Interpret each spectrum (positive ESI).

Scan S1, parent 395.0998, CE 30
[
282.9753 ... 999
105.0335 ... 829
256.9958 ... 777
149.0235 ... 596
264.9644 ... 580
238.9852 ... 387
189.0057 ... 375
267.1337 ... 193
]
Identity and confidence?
Tentative formulas, best first: C18H20ClN2O6+ 0.22. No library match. The spectrum may be mixed. Retention 2.2 min.

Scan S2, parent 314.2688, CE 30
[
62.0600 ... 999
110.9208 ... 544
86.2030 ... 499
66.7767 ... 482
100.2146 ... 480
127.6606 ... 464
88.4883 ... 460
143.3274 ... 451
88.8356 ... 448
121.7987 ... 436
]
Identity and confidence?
Composition C18H36NO3+; not identified further. A better scan would help confirm this. Some main peaks are unassigned, so the spectrum may be mixed. The spectrum may be mixed. Retention 2.2 min.

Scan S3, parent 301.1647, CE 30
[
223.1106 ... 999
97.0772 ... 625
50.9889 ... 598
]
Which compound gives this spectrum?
Best ion formula, uncertain: C15H25O6+. A better scan would help confirm this. The spectrum may be mixed. Retention 2.2 min.

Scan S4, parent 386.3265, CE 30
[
386.3263 ... 999 "C22H44NO4+ precursor"
85.0282 ... 957 "C4H5O2+"
331.1310 ... 223
327.2542 ... 148
88.1123 ... 144 "C5H14N+"
216.9696 ... 93
87.1106 ... 88
174.1506 ... 88
]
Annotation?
Composition C22H44NO4+; not identified further. A better scan would help confirm this. Estimated probability 0.98. The spectrum may be mixed. Retention 2.2 min.

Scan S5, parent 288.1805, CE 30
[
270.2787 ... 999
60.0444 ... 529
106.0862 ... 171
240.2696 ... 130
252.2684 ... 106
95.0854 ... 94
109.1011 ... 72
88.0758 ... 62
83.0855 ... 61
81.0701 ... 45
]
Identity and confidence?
Best ion formula, uncertain: C14H26NO5+. A better scan would help confirm this. Some main peaks are unassigned, so the spectrum may be mixed. The spectrum may be mixed. Retention 2.2 min.

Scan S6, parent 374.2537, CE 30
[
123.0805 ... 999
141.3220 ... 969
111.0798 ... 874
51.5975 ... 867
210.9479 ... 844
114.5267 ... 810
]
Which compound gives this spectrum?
Composition C19H36NO6+; not identified further. Some main peaks are unassigned, so the spectrum may be mixed. The spectrum may be mixed. Retention 2.2 min.

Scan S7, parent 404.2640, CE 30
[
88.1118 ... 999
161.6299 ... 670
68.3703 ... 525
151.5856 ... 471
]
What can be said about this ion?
Best ion formula, uncertain: C20H38NO7+. A better scan would help confirm this. Some main peaks are unassigned, so the spectrum may be mixed. The spectrum may be mixed. Retention 2.2 min.

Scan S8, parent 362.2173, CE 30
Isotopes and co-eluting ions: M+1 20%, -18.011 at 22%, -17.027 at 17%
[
99.0439 ... 999 "C5H7O2+"
97.0646 ... 752 "C6H9O+"
113.0595 ... 579 "C6H9O2+"
101.0595 ... 470 "C5H9O2+"
111.0803 ... 342 "C7H11O+"
115.0751 ... 315 "C6H11O2+"
123.0801 ... 289 "C8H11O+"
157.0858 ... 222 "C8H13O3+"
57.0334 ... 199 "C3H5O+"
95.0854 ... 196 "C7H11+"
]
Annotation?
Likely formula C17H28O7 ([M+NH4]+, ion C17H32NO7+). Estimated probability 0.86. Retention 2.2 min.

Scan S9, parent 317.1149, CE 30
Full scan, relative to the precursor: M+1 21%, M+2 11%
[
99.0441 ... 999 "C5H7O2+"
115.0752 ... 837 "C6H11O2+"
97.0645 ... 786 "C6H9O+"
157.0864 ... 758 "C8H13O3+"
113.0598 ... 690 "C6H9O2+"
123.0798 ... 642 "C8H11O+"
137.0956 ... 601 "C9H13O+"
101.0600 ... 598 "C5H9O2+"
169.0872 ... 414
68.0337 ... 382
]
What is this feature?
Likely formula C16H22O4 ([M+K]+, ion C16H22KO4+). Likely class: Benzene and substituted derivatives. Another ion of the same compound would help confirm this. Estimated probability 0.75. Retention 2.2 min.

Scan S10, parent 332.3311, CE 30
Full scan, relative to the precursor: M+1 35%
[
332.3311 ... 999 "C23H42N+ precursor"
240.2682 ... 116 "C16H34N+ loss of C7H8"
91.0541 ... 105 "C7H7+"
169.0852 ... 54
60.9852 ... 29
58.0649 ... 28 "C3H8N+"
]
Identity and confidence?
Tentatively Benzyl-dimethyl-tetradecylammonium, CCCCCCCCCCCCCC[N+](C)(C)Cc1ccccc1 or a related isomer (C23H42N, [M]+). Likely class: Benzene and substituted derivatives. Estimated probability 0.64. Retention 2.2 min.
Possible structures for C23H42N [M]+ (probability): Benzyl-dimethyl-tetradecylammonium, CCCCCCCCCCCCCC[N+](C)(C)Cc1ccccc1: 0.32; something else: 0.68

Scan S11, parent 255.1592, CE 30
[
111.0439 ... 999 "C6H7O2+"
237.1847 ... 589
109.1009 ... 547 "C8H13+"
199.1481 ... 443
97.0648 ... 420 "C6H9O+"
109.0654 ... 374 "C7H9O+"
]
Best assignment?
Best ion formula, uncertain: C14H23O4+. Estimated probability 0.69. The spectrum may be mixed. Retention 2.2 min.

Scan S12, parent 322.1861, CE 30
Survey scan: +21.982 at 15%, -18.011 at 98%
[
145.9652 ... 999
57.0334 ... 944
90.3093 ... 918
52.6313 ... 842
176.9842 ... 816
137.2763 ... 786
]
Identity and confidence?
Best ion formula, uncertain: C14H28NO7+. Another ion of the same compound would help confirm this. Some main peaks are unassigned, so the spectrum may be mixed. Retention 2.2 min.

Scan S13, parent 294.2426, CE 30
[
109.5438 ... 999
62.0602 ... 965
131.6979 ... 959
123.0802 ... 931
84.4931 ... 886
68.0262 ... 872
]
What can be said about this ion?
Composition C18H32NO2+; not identified further. Some main peaks are unassigned, so the spectrum may be mixed. The spectrum may be mixed. Retention 2.2 min.

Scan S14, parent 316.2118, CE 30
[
134.1176 ... 999 "C6H16NO2+"
116.1069 ... 724 "C6H14NO+"
298.2744 ... 713
102.0913 ... 487 "C5H12NO+"
316.2131 ... 378 "C16H30NO5+ precursor"
216.1255 ... 237
111.0437 ... 231 "C6H7O2+"
193.1211 ... 208
123.0812 ... 171
84.0349 ... 166
]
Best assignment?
Composition C16H30NO5+; not identified further. A better scan would help confirm this. Estimated probability 0.96. The spectrum may be mixed. Retention 2.2 min.
Possible structures for C16H29NO5 [M+H]+ (probability): COC(=O)CCC(=O)OCCN1C(C)(C)CC(O)CC1(C)C: 0.43; something else: 0.57

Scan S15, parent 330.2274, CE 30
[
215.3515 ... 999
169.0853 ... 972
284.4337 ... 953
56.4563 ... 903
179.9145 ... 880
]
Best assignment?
Best ion formula, uncertain: C17H32NO5+. A better scan would help confirm this. Some main peaks are unassigned, so the spectrum may be mixed. The spectrum may be mixed. Retention 2.2 min.

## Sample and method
Species: Caenorhabditis elegans
Mass spectrometer: Thermo Orbitrap ID-X Tribrid
Run details: material: whole worms (day 1 adults); time: day 1 adult; genotype: osm-8(dr170) ptr-23(dr180) double mutant; method: positive mode lipidomics, C18; medium: NGM plates with OP50, 51 mM NaCl; chromatography: Reversed phase; Thermo Accucore Vanquish C18+ UHPLC (100 x 2.1mm, 1.5um)
Title: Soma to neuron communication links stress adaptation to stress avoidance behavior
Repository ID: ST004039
